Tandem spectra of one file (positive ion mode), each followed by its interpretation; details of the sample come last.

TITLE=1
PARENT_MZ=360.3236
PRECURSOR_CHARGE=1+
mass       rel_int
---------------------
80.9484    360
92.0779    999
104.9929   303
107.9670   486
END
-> Composition C22H43NNaO+; not identified further. This ion alone may not settle the call. Much of the strong signal is not assigned to this ion. Retention 9.0 min. CE 30.

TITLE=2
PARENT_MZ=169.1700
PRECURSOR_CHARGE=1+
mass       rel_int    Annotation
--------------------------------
55.0552    32         C4H7+
70.0659    38         C4H8N+ loss of C6H13N
71.0863    200        C5H11+ loss of C5H10N2
72.0816    172        C4H10N+ loss of C6H11N
83.0862    72         C6H11+ loss of C4H10N2
84.0814    66         C5H10N+ loss of C5H11N
86.0971    190        C5H12N+ loss of C5H9N
100.1126   190        C6H14N+ loss of C4H7N
110.0968   68         C7H12N+ loss of C3H9N
111.0921   104        C6H11N2+ loss of C4H10
123.1170   195        C9H15+ loss of CH6N2
141.1274   228
167.1543   30
169.1699   999        precursor
END
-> Tentative composition C10H21N2+. (p = 0.56). Retention 9.0 min. CE 30.

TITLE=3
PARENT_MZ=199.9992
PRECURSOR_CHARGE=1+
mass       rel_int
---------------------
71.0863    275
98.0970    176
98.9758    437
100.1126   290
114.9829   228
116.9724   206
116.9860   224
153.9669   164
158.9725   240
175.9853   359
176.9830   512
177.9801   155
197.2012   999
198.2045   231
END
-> Not annotated. The spectrum may be mixed. Retention 9.0 min. CE 30.

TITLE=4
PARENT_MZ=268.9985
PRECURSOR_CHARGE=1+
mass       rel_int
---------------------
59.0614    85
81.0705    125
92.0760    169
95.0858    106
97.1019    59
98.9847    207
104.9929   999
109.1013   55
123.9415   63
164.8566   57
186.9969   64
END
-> Probably not a sample metabolite as such: salt cluster ion, C6H9O6Na4+. (p = 0.97). Retention 9.0 min. CE 30.

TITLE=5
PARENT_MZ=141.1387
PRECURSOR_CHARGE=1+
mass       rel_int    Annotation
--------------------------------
55.0551    15
56.0504    86         C3H6N+ loss of C5H11N
57.0708    38         C4H9+ loss of C4H8N2
58.0660    477        C3H8N+ loss of C5H9N
59.0694    17
60.0816    19         C3H10N+ loss of C5H7N
70.0659    38         C4H8N+ loss of C4H9N
72.0816    191        C4H10N+ loss of C4H7N
84.0814    125        C5H10N+ loss of C3H7N
86.0970    26         C5H12N+ loss of C3H5N
102.0918   15
102.1282   132        C6H16N+ loss of C2HN
139.1230   25
141.1386   999        precursor
END
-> Ion C8H17N2+, likely [M+H]+ of C8H16N2; structure open. (p = 0.72). Retention 9.0 min. CE 30.

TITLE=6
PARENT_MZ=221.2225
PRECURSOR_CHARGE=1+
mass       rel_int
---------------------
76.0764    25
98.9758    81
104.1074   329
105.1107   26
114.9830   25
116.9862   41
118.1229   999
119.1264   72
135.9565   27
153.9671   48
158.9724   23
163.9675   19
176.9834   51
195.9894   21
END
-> Small ions: 118.1229 C6H16NO+, 104.1074 C5H14NO+. Often a marker: 104.1074 (choline); isomers are possible. Retention 9.0 min. CE 30.

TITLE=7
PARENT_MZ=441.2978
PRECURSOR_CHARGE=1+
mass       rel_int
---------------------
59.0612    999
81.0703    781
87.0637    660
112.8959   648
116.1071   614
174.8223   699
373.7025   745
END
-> Composition C26H42NaO4+; not identified further. This ion alone may not settle the call. Much of the strong signal is not assigned to this ion. Retention 9.1 min. CE 30.

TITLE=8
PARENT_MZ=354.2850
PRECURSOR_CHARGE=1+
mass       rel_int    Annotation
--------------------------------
59.0500    181        C3H7O+
85.9013    45
87.0445    110        C4H7O2+
88.1126    91
89.0604    66         C4H9O2+
92.0777    60
97.8839    62
103.0758   999        C5H11O2+
104.0792   67
106.0290   52
106.8850   47
128.9542   56
END
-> Ion C17H40NO6+, likely [M+NH4]+ of C17H36O6; structure open. Class: Organooxygen compounds. This scan alone may not settle the call. (p = 0.88). Retention 9.1 min. CE 30.
Ranked candidates for C17H36O6 [M+NH4]+: 0.38 CCCCOCCOCCOCOCCOCCOCCCC; 0.62 not listed

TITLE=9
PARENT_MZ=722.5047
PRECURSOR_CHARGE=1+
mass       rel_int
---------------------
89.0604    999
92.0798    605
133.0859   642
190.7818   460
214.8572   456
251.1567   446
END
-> Tentative composition C37H72NO12+. Much of the strong signal is not assigned to this ion. Retention 9.1 min. CE 30.

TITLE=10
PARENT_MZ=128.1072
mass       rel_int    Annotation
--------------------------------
56.0504    215        C3H6N+ loss of C4H8O
58.0660    999        C3H8N+ loss of C4H6O
59.0694    42
70.0659    265        C4H8N+ loss of C3H6O
72.0816    53         C4H10N+ loss of C3H4O
82.0657    12
84.0815    22
86.0971    17
88.0763    27
88.1127    235
99.0809    46         C6H11O+ loss of CH3N
110.0968   39
125.1076   15
128.1070   35         precursor
END
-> Ion C7H14NO+, likely [M+H]+ of C7H13NO; structure open. (p = 0.86) The spectrum may be mixed. Retention 9.1 min. CE 30.

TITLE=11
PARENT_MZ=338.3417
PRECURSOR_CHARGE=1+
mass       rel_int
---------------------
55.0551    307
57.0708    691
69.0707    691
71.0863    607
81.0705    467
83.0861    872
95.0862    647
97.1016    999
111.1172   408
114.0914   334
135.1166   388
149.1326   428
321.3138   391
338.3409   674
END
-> Small ions: 114.0914 C6H12NO+, 111.1172 C8H15+, 97.1016 C7H13+, 95.0862 C7H11+, 83.0861 C6H11+, 81.0705 C6H9+. Retention 9.1 min. CE 30.

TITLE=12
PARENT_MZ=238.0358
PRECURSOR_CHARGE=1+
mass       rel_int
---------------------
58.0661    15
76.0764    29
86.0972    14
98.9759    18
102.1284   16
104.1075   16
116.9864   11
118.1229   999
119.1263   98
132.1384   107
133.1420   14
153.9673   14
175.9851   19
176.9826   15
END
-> No annotation. The spectrum may be mixed. Retention 9.1 min. CE 30.

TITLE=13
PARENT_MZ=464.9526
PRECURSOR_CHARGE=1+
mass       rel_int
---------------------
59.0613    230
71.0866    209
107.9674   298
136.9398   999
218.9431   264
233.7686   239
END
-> Reads as inorganic or metal-containing ion. (p = 0.65). Retention 9.1 min. CE 30.

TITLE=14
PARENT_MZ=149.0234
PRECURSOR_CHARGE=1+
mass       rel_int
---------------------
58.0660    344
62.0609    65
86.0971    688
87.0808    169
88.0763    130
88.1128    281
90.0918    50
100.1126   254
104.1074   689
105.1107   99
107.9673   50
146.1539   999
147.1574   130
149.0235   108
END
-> Unassigned. Retention 9.1 min. CE 30.

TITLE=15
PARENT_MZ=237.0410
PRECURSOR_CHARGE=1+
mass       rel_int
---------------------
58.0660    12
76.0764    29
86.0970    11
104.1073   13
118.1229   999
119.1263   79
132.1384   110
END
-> Unassigned. The spectrum may be mixed. Retention 9.1 min. CE 30.

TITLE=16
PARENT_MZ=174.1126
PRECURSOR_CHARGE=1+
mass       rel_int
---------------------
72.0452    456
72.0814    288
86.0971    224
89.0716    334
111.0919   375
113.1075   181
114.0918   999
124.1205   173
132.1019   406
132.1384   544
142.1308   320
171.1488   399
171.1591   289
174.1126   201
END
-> Ion C8H16NO3+, likely [M+H]+ of C8H15NO3; structure open. Retention 9.1 min. CE 30.

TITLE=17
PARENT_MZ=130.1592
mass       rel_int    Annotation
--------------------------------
56.0504    71
58.0660    413        C3H8N+ loss of C5H12
70.0659    89
72.0815    639        C4H10N+ loss of C4H10
73.0894    32
86.0970    971        C5H12N+ loss of C3H8
88.1127    187        C5H14N+ loss of C3H6
90.0919    999
100.1125   116        C6H14N+ loss of C2H6
114.1281   73         C7H16N+ loss of CH4
115.1358   105
127.1231   310
128.1267   66
130.1591   202        precursor
END
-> Composition C8H20N+; not identified further. Class: Organonitrogen compounds. (p = 0.95). Retention 9.1 min. CE 30.
Ranked candidates for C8H20N [M]+: 0.06 diethyl-methyl-propylazanium, CCC[N+](C)(CC)CC; 0.04 Tetraethylammonium, CC[N+](CC)(CC)CC; 0.90 not listed

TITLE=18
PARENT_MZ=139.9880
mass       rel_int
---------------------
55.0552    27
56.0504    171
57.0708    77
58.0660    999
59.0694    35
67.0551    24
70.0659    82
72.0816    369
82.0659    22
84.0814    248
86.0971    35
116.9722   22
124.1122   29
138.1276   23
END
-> No confident match or formula. Retention 9.1 min. CE 30.

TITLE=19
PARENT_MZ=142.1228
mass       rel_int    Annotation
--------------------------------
55.0552    28
56.0504    191        C3H6N+ loss of C5H10O
57.0708    71         C4H9+ loss of C4H7NO
58.0660    999        C3H8N+ loss of C5H8O
59.0694    38
60.0817    42         C3H10N+ loss of C5H6O
70.0659    87         C4H8N+ loss of C4H8O
72.0815    386        C4H10N+ loss of C4H6O
83.0498    26
84.0814    234        C5H10N+ loss of C3H6O
86.0970    55         C5H12N+ loss of C3H4O
102.0917   58         C5H12NO+ loss of C3H4
102.1282   265
142.1236   65         precursor
END
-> Ion C8H16NO+, likely [M+H]+ of C8H15NO; structure open. (p = 0.80) The spectrum may be mixed. Retention 9.1 min. CE 30.

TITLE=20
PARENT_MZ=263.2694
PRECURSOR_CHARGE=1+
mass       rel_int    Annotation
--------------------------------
72.0817    18
86.0971    22
90.0920    24
98.9759    52
101.9504   21
116.9863   28
118.1229   28
119.0194   18
132.1384   999        C7H18NO+
133.1417   85
146.1539   184        C8H20NO+
160.0454   31
161.0406   22
161.0659   18
END
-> Ion C14H35N2O2+, likely [2M+H]+ of C7H17NO; structure open. Class: Organonitrogen compounds. This ion alone may not settle the call. (p = 0.73). Retention 9.2 min. CE 30.

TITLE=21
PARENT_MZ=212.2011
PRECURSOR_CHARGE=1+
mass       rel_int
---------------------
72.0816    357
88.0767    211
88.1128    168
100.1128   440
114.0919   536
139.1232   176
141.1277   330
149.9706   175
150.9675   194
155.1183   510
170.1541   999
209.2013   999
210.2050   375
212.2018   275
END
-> Ion C13H26NO+, likely [M+H]+ of C13H25NO; structure open. Retention 9.2 min. CE 30.

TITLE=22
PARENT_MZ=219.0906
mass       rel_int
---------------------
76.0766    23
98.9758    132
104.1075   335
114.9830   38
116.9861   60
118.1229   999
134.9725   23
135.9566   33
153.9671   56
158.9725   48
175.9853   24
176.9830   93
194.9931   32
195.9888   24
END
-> Small ions: 118.1229 C6H16NO+, 104.1075 C5H14NO+. Often a marker: 104.1075 (choline); isomers are possible. The spectrum may be mixed. Retention 9.2 min. CE 30.

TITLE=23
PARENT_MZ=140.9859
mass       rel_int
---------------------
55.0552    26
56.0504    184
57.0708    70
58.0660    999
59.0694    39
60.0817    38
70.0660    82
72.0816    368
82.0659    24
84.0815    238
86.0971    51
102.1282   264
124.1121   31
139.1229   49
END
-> Unassigned. The spectrum may be mixed. Retention 9.2 min. CE 30.

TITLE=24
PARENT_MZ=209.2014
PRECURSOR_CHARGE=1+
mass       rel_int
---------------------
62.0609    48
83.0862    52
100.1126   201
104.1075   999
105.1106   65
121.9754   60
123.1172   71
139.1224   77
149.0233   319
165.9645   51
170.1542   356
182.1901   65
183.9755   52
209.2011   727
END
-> Tentative composition C13H25N2+. This spectrum alone may not be enough to confirm it. Much of the strong signal is not assigned to this ion. Retention 9.2 min. CE 30.

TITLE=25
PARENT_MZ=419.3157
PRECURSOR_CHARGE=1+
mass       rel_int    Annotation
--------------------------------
57.0709    440        C4H9+
67.9313    170
69.0609    171
71.0864    739        C5H11+
85.1020    406        C6H13+
92.0791    433
104.9931   317
107.9675   236
149.0236   999        C8H5O3+
151.8369   179
171.1381   830        C10H19O2+
184.0134   209
221.9352   210
261.7339   206
END
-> Ion C26H43O4+, likely [M+H]+ of C26H42O4; structure open. Class: Benzene and substituted derivatives. (p = 0.90). Retention 9.2 min. CE 30.
Ranked candidates for C26H42O4 [M+H]+: 0.30 Maxacalcitol, C=C1C(=CC=C2CCCC3(C)C2CCC3C(C)OCCC(C)(C)O)CC(O)CC1O; 0.08 Diisononyl phthalate, CC(C)CCCCCCOC(=O)c1ccccc1C(=O)OCCCCCCC(C)C; 0.06 Octyl decyl phthalate, CCCCCCCCCCOC(=O)c1ccccc1C(=O)OCCCCCCCC; 0.56 not listed

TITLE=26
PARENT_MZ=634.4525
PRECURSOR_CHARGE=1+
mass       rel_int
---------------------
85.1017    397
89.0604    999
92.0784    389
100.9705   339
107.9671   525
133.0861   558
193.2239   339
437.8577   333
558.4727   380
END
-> [M+NH4]+ of C33H60O10; best candidate, uncertain: Nonoxynol-9, CCCCCCCCCc1ccc(OCCOCCOCCOCCOCCOCCOCCOCCOCCO)cc1. Retention 9.2 min. CE 30.

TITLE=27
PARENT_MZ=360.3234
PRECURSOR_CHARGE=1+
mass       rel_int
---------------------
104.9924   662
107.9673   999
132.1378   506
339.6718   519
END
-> Composition C22H43NNaO+; not identified further. This ion alone may not settle the call. Much of the strong signal is not assigned to this ion. Retention 9.2 min. CE 30.

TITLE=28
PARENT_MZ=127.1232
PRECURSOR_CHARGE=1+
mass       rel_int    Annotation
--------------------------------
56.0504    189        C3H6N+ loss of C4H9N
58.0660    866        C3H8N+ loss of C4H7N
59.0694    31
70.0659    224        C4H8N+ loss of C3H7N
71.0693    12
72.0816    43         C4H10N+ loss of C3H5N
84.0814    16
86.0970    11
88.1127    92         C5H14N+ loss of C2HN
99.0809    36
110.0968   30
124.1122   13
125.1075   22
127.1231   999        precursor
END
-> Ion C7H15N2+, likely [M+H]+ of C7H14N2; structure open. (p = 0.71). Retention 9.2 min. CE 30.

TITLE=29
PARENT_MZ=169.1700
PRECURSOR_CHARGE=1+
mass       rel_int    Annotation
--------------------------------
55.0552    30         C4H7+
57.0708    27         C4H9+
70.0660    29         C4H8N+ loss of C6H13N
71.0863    192        C5H11+ loss of C5H10N2
72.0816    173        C4H10N+ loss of C6H11N
83.0862    71         C6H11+ loss of C4H10N2
84.0815    62         C5H10N+ loss of C5H11N
86.0971    205        C5H12N+ loss of C5H9N
100.1126   184        C6H14N+ loss of C4H7N
110.0967   78         C7H12N+ loss of C3H9N
111.0921   104        C6H11N2+ loss of C4H10
123.1170   205        C9H15+ loss of CH6N2
141.1274   228
169.1699   999        precursor
END
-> Tentative composition C10H21N2+. (p = 0.56). Retention 9.2 min. CE 30.

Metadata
Species: Homo sapiens
Acquired on: Thermo Q Exactive Orbitrap
Material: cultured cells
Strain: mobilized peripheral blood CD34+ cells
This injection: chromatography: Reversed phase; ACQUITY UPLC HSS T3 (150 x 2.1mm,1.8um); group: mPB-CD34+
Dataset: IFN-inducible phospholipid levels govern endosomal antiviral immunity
